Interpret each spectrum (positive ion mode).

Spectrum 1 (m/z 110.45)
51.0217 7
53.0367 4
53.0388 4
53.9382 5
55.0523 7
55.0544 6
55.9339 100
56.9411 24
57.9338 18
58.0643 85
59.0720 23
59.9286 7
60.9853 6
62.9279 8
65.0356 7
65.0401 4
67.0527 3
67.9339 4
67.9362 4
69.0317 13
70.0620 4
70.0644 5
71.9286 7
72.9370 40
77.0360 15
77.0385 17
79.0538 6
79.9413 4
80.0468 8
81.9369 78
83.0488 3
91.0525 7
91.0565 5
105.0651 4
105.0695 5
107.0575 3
No annotation. Eluted at 13.5 min.

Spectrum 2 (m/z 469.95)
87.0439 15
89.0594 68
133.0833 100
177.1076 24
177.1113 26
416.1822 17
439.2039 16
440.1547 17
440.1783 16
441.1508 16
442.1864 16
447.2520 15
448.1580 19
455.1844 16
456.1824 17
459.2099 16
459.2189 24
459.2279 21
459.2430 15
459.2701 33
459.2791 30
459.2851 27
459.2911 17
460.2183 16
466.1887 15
Fragments with one fitting formula: 89.0594 C4H9O2+, 87.0439 C4H7O2+. Possible markers: 89.0594 (polyethylene glycol unit). Eluted at 13.5 min.

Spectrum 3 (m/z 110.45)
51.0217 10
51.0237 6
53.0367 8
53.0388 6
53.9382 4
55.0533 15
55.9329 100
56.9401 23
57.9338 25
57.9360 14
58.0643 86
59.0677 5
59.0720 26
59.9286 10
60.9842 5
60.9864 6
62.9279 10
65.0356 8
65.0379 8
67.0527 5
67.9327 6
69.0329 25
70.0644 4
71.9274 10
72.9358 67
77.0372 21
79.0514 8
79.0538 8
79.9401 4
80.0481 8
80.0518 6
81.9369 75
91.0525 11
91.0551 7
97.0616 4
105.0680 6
No annotation. Eluted at 13.5 min.

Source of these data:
Study organism: Water
Study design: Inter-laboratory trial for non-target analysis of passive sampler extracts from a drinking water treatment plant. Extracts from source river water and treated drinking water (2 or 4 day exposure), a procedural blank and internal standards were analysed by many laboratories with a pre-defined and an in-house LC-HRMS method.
Material: river water passive sampler extract
Method: in-house method, reversed-phase LC-HRMS
